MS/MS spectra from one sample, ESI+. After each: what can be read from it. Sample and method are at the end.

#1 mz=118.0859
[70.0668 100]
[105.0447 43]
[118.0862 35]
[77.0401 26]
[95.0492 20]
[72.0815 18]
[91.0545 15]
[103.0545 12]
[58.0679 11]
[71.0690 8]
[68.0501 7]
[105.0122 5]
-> Tentative composition C5H12NO2+. This spectrum alone may not be enough to confirm it. Much of the strong signal is not assigned to this ion. RT 0.3 min.

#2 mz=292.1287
[120.0808 100] "C8H10N+"
[84.0453 17] "C4H6NO+"
[188.0717 16]
[166.0862 13] "C9H12NO2+"
[232.0977 12] "C13H14NO3+"
[136.0753 12] "C8H10NO+"
[186.0917 11] "C12H12NO+"
[146.0594 10] "C9H8NO+"
[103.0556 8]
[107.0483 8] "C7H7O+"
[131.0485 8] "C9H7O+"
-> Composition C14H18N3O4+; not identified further. Class: Carboxylic acids and derivatives. A better scan would help confirm this. RT 1.5 min.
Ranked candidates for C14H17N3O4 [M+H]+: NC(CO)C(=O)NC(Cc1c[nH]c2ccccc12)C(=O)O: 0.30 | Trp-Ser, NC(Cc1c[nH]c2ccccc12)C(=O)NC(CO)C(=O)O: 0.03 | none of these: 0.67

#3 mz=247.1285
[84.0448 100] "C4H6NO+"
[184.0964 78] "C9H14NO3+"
[130.0496 32] "C5H8NO3+"
[72.0817 30] "C4H10N+"
[156.1009 27] "C8H14NO2+"
[118.0859 15] "C5H12NO2+"
[230.1028 11] "C10H16NO5+"
[84.0826 9]
[110.0710 8]
[70.0653 8] "C4H8N+"
[138.0903 7]
[185.1028 6]
[231.1232 6]
[183.1132 5] "C9H15N2O2+"
[176.1184 4]
[102.0557 4] "C4H8NO2+"
-> [M+H]+ of C10H18N2O5; best candidate, uncertain: gamma-glutamylvaline, CC(C)C(NC(=O)CCC(N)C(=O)O)C(=O)O. Class: Carboxylic acids and derivatives. RT 0.5 min.
Ranked candidates for C10H18N2O5 [M+H]+: gamma-glutamylvaline, CC(C)C(NC(=O)CCC(N)C(=O)O)C(=O)O: 0.55 | 2-amino-5-[[(1S)-1-carboxybutyl]amino]-5-oxopentanoic acid, CCCC(NC(=O)CCC(N)C(=O)O)C(=O)O: 0.04 | H-glu-val-oh, CC(C)C(NC(=O)C(N)CCC(=O)O)C(=O)O: 0.03 | none of these: 0.38

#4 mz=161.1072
[144.0803 100] "C10H10N+"
[143.0730 40] "C10H9N+•"
[117.0687 25]
[115.0539 18] "C9H7+"
[155.0613 15]
[145.0838 13]
[144.0495 10]
[116.0568 5]
[91.0560 5]
[142.0634 4]
-> [M+H]+ of C10H12N2, probably Tryptamine, NCCc1c[nH]c2ccccc12. Class: Indoles and derivatives. RT 1.2 min.
Ranked candidates for C10H12N2 [M+H]+: Tryptamine, NCCc1c[nH]c2ccccc12: 0.83 | none of these: 0.17

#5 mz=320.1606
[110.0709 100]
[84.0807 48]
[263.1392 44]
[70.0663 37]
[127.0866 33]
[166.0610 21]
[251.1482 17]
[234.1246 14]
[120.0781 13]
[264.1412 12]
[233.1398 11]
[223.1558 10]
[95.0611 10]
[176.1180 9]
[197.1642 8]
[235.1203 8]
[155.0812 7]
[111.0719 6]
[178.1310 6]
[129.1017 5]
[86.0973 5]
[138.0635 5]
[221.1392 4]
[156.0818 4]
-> Fragments with one fitting formula: 155.0812 C7H11N2O2+, 127.0866 C6H11N2O+, 110.0709 C5H8N3+, 84.0807 C5H10N+. Commonly read as 110.0709 (histidine immonium), 84.0807 (lysine or pipecolate immonium), though other structures fit. Tentative formulas, best first: C16H22N3O4+ 0.35. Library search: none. RT 2.9 min.

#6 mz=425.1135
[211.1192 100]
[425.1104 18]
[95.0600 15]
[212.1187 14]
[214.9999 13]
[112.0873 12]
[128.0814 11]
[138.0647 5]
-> Fragments with one fitting formula: 128.0814 C5H10N3O+, 95.0600 C5H7N2+. No confident formula. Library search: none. RT 1.0 min.

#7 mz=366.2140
[110.0716 100] "C5H8N3+"
[229.1541 44] "C11H21N2O3+"
[156.0764 33] "C6H10N3O2+"
[235.1191 28] "C11H15N4O2+"
[330.1899 17]
[348.2049 10]
[111.0742 10]
[183.1497 7] "C10H19N2O+"
[302.1957 7]
[331.1966 7]
[166.0612 5] "C7H8N3O2+"
[70.0648 5] "C4H8N+"
[236.1210 5]
[366.2166 5] "C17H28N5O4+ (precursor)"
-> [M+H]+ of C17H27N5O4; a weak lead is CCC(C)C(NC(=O)C1CCCN1C(=O)C(N)Cc1cnc[nH]1)C(=O)O or something close to it. RT 0.4 min.
Ranked candidates for C17H27N5O4 [M+H]+: CC(C)CC(NC(=O)C1CCCN1C(=O)C(N)Cc1cnc[nH]1)C(=O)O: 0.29 | CCC(C)C(NC(=O)C1CCCN1C(=O)C(N)Cc1cnc[nH]1)C(=O)O: 0.21 | none of these: 0.50

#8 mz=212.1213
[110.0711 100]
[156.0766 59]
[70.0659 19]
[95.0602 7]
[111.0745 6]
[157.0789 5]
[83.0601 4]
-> Fragments with one fitting formula: 110.0711 C5H8N3+, 95.0602 C5H7N2+. Commonly read as 110.0711 (histidine immonium), though other structures fit. No confident formula. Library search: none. RT 0.4 min.

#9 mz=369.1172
[233.1010 100] "C9H14N4NaO2+"
[369.1212 17]
[234.1027 11]
[177.0207 5]
-> Tentative composition C16H18N4NaO5+. RT 3.0 min.
Ranked candidates for C16H18N4O5 [M+Na]+: OPV, CC1ON(CCc2cnc[nH]2)C(=O)C1NC(=O)c1cccc(O)c1O: 0.42 | none of these: 0.58

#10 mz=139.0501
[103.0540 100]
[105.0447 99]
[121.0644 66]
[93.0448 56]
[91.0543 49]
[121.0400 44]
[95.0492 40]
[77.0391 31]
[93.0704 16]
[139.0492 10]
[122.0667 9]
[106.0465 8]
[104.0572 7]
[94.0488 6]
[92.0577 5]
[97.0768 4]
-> C6H7N2O2+; most likely C6H6N2O2 as [M+H]+. No structure assigned. RT 0.3 min.

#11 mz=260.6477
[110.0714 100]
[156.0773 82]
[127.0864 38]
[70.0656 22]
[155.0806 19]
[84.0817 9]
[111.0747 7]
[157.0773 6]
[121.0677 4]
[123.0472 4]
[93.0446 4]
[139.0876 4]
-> No confident formula. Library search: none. RT 0.9 min.

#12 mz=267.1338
[121.0645 100] "C8H9O+ from *CCc1ccc(O)cc1"
[130.0491 13] "C5H8NO3+ from *C(=O)CCC(N)C(=O)O"
[84.0452 11] "C4H6NO+"
[122.0686 6]
[250.1088 5]
-> [M+H]+ of C13H18N2O4, probably gamma-glutamyltyramine, NC(CCC(=O)NCCc1ccc(O)cc1)C(=O)O. Class: Carboxylic acids and derivatives. RT 0.7 min.
Ranked candidates for C13H18N2O4 [M+H]+: gamma-glutamyltyramine, NC(CCC(=O)NCCc1ccc(O)cc1)C(=O)O: 0.71 | NC(=O)CCC(NCCc1ccc(O)cc1)C(=O)O: 0.03 | none of these: 0.26

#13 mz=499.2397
[113.0597 100] "C6H9O2+"
[243.1381 23] "C16H19O2+"
[226.1177 22] "C10H16N3O3+"
[369.1759 17] "C16H25N4O6+"
[355.1988 14]
[131.0827 14]
[387.1867 13] "C16H27N4O7+"
[127.0375 13] "C4H5N3O2+•"
[373.2095 12]
[251.1738 12]
[114.0561 11]
[208.1098 11] "C12H16O3+•"
[86.0619 11]
[99.0443 10] "C5H7O2+"
[372.2260 10]
[129.1010 7]
[132.0842 7]
[261.1577 7]
[95.0500 6] "C6H7O+"
[228.1329 5]
[198.1171 5]
[499.2409 5] "C22H35N4O9+ (precursor)"
[210.1227 4] "C10H16N3O2+"
[244.1396 4]
[181.0966 4] "C9H13N2O2+"
[195.1104 4]
-> C22H35N4O9+; most likely C22H34N4O9 as [M+H]+. No structure assigned. RT 3.1 min.

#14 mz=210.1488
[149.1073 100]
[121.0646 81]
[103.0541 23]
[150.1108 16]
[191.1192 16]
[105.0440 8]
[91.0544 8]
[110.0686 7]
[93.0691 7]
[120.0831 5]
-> Tentative composition C12H20NO2+. Much of the strong signal is not assigned to this ion. RT 0.7 min.

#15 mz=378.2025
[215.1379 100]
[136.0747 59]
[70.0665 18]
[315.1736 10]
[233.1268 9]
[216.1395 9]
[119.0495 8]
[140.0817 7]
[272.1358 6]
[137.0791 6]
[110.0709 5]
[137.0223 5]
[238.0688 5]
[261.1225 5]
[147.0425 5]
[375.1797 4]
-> Composition C19H28N3O5+; not identified further. RT 2.9 min.

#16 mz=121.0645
[105.0448 100]
[103.0543 50] "C8H7+"
[95.0494 49] "C6H7O+"
[77.0389 42] "C6H5+"
[91.0546 36] "C7H7+"
[94.0414 13] "C6H6O+•"
[102.0465 11] "C8H6+•"
[121.0643 9] "C8H9O+ (precursor)"
[106.0477 8]
[96.0534 5]
[78.0450 5]
-> Composition C8H9O+; not identified further. RT 0.3 min.

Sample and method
Source given for the study: food fermentation metagenome
MS platform: maXis
Preparation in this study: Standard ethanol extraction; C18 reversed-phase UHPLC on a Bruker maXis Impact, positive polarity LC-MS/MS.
Sample metadata: extract: ethanol; method: C18 RP-UHPLC, positive, maXis Impact; food category: Cheese_cow_semi_hard_or_soft; material: stilton cheese
Project: GFOP - Food - Plate7 cheese
Accession: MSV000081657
